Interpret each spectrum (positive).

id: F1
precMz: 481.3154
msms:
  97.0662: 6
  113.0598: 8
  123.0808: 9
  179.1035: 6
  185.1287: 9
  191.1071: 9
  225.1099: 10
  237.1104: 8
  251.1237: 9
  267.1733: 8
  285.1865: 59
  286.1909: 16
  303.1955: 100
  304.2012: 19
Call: Ion formula probably C27H45O7+. Another ion of the same compound would help confirm this. RT 225 s.

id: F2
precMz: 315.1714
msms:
  91.0544: 52  # C7H7+
  93.0693: 9  # C7H9+
  97.0290: 27  # C5H5O2+
  109.1014: 43  # C8H13+
  111.0455: 10  # C6H7O2+
  117.0714: 16  # C9H9+
  119.0855: 61  # C9H11+
  121.1006: 7  # C9H13+
  123.0809: 9
  137.0953: 9  # C9H13O+
  147.0807: 100  # C10H11O+
  148.0847: 9
  149.0611: 8  # C9H9O2+
  165.0907: 7  # C10H13O2+
Call: Ion formula probably C18H23N2O3+. Estimated probability 0.65. RT 257 s.

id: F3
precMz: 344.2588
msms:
  109.1021: 17  # C8H13+
  139.1123: 18  # C9H15O+
  147.1160: 14  # C11H15+
  159.1173: 21  # C12H15+
  169.1021: 28  # C13H13+
  183.1162: 22  # C14H15+
  185.1319: 14  # C14H17+
  197.1327: 92  # C15H17+
  198.1357: 21
  211.1482: 45  # C16H19+
  267.2122: 53  # C20H27+ (C2H7NO2 lost)
  268.2138: 17
  285.2231: 100  # C20H29O+ (C2H5NO lost)
  286.2249: 16
Call: Ion formula probably C22H34NO2+. Estimated probability 0.84. RT 309 s.

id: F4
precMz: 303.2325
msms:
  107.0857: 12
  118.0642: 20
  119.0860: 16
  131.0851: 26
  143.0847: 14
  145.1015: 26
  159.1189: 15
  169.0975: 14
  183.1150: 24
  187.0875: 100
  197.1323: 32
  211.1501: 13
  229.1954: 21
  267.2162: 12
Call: The ion is C20H31O2+. Some main peaks are unassigned, so the spectrum may be mixed. RT 310 s.

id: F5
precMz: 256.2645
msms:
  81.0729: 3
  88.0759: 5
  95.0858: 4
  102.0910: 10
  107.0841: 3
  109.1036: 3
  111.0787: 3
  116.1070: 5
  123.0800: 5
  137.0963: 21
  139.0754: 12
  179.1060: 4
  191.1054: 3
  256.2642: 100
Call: The ion is C16H34NO+. This scan alone may not settle the call. RT 354 s.

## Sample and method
Source: Scopulariopsis fusca
MS platform: impact HD
Preparation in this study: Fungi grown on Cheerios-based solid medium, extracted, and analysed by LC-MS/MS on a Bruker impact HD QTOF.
Medium: Cheerios-based medium
Material: fungal culture extract
Project: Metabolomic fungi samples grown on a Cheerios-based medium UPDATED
